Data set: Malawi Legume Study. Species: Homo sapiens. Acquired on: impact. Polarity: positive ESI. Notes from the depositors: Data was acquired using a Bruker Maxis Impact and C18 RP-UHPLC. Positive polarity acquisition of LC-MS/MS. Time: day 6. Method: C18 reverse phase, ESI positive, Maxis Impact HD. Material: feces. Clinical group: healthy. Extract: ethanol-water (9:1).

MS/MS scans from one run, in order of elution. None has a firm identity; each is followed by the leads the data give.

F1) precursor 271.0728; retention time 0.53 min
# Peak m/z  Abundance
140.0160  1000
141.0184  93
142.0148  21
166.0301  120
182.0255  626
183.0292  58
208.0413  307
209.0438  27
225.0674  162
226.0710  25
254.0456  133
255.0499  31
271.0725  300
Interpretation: Likely 3-(Cystein-S-yl)paracetamol, CC(=O)Nc1ccc(O)c(SCC(N)C(=O)O)c1 (C11H14N2O4S, [M+H]+). Class: Carboxylic acids and derivatives.
Fragment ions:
  140.0160 C6H6NOS+
  182.0255 C8H8NO2S+ (piece *Sc1cc(NC(C)=O)ccc1O)
  208.0413 C10H10NO2S+
  225.0674 C10H13N2O2S+
  254.0456 C11H12NO4S+
  271.0725 precursor
Chance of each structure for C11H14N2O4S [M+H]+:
  3-(Cystein-S-yl)paracetamol, CC(=O)Nc1ccc(O)c(SCC(N)C(=O)O)c1 0.76
  something else 0.24

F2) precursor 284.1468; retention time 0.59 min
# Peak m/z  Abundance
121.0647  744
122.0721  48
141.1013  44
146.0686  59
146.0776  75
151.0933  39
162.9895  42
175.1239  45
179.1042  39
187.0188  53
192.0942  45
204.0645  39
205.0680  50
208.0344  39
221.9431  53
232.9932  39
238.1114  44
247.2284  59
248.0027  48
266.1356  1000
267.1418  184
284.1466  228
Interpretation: Likely formula C12H23NO5 ([M+Na]+, ion C12H23NNaO5+). This ion alone may not settle the call.
Fragment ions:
  121.0647 C8H9O+
  266.1356 C12H21NNaO4+
  284.1466 precursor

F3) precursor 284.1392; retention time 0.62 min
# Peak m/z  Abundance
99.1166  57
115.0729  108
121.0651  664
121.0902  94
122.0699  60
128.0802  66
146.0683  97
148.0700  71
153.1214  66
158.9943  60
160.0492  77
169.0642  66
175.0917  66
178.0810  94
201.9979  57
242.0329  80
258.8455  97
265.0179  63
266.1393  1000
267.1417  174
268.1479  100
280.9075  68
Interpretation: Low-mass fragments fit 121.0651 C8H9O+, 99.1166 C7H15+.

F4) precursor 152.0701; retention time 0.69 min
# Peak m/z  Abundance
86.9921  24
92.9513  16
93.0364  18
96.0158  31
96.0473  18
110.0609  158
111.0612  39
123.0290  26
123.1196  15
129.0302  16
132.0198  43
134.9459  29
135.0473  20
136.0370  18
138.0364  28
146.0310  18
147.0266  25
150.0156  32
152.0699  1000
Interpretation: Likely formula C8H9NO2 ([M+H]+, ion C8H10NO2+).

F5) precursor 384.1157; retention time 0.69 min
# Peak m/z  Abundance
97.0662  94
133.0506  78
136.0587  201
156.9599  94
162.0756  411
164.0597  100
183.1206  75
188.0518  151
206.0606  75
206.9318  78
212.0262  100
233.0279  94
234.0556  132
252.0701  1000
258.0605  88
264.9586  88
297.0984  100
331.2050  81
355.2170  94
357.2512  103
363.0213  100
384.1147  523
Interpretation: [M+H]+ of C14H17N5O8; probably S-N6-succinyladenosine, O=C(O)CC(Nc1ncnc2c1ncn2C1OC(CO)C(O)C1O)C(=O)O or a near isomer.
Fragment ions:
  133.0506 C6H5N4+
  233.0279 C8H9O8+
  384.1147 precursor
Chance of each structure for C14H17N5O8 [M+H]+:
  S-N6-succinyladenosine, O=C(O)CC(Nc1ncnc2c1ncn2C1OC(CO)C(O)C1O)C(=O)O 0.48
  something else 0.52

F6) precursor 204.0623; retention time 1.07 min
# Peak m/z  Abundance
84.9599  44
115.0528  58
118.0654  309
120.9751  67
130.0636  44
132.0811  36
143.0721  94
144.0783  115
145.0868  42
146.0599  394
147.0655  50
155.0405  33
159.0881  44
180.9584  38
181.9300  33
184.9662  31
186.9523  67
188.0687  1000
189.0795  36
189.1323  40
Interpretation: Likely calcium adduct ion: CaC6H16N2OS+.

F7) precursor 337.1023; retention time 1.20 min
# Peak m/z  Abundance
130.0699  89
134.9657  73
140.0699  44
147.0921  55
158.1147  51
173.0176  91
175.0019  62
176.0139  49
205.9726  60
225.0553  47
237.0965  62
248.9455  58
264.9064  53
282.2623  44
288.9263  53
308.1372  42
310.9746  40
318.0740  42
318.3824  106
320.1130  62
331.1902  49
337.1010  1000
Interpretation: Ion formula probably C18H18NaO5+. This ion alone may not settle the call.

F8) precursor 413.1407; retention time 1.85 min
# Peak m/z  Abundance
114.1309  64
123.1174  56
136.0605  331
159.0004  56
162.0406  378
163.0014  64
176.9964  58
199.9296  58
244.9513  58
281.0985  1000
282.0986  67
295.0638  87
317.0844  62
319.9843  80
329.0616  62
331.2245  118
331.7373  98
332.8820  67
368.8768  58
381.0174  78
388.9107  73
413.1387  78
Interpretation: Tentatively N6-Threonylcarbamoyladenosine, CC(O)C(NC(=O)Nc1ncnc2c1ncn2C1OC(CO)C(O)C1O)C(=O)O (C15H20N6O8, [M+H]+). Class: Purine nucleosides.
Fragment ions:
  123.1174 C9H15+
  162.0406 C6H4N5O+
  281.0985 C10H13N6O4+
  295.0638 C6H11N6O8+
  317.0844 C9H13N6O7+
  329.0616 C13H9N6O5+
  413.1387 precursor
Chance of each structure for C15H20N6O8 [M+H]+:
  N6-Threonylcarbamoyladenosine, CC(O)C(NC(=O)Nc1ncnc2c1ncn2C1OC(CO)C(O)C1O)C(=O)O 0.67
  CC(O)C(NC(=O)Nc1ncnc2c1ncn2C1(CO)OCC(O)C1O)C(=O)O 0.06
  CC(O)C(NC(=O)Nc1ncnc2c1ncn2C1(O)COC(CO)C1O)C(=O)O 0.04
  something else 0.23
